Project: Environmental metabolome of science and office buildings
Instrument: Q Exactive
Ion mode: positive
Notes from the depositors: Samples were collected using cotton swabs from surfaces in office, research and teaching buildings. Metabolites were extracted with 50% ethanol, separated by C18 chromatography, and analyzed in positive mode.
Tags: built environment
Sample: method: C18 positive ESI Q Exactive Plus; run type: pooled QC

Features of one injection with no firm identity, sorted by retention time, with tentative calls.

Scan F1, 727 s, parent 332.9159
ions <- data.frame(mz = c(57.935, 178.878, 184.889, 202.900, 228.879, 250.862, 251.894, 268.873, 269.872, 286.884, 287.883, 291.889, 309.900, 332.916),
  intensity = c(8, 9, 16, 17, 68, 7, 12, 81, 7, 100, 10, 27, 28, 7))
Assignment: Reads as inorganic or metal-containing ion. (p = 0.80)

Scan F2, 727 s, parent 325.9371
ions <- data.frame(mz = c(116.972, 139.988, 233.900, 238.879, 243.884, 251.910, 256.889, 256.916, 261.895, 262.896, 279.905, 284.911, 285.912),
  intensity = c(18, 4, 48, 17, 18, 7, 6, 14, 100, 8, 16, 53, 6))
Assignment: Reads as inorganic or metal-containing ion. (p = 0.80)

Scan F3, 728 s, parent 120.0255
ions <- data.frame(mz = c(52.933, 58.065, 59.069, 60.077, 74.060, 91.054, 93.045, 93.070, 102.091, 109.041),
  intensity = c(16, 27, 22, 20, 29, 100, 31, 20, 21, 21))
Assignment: Unassigned.
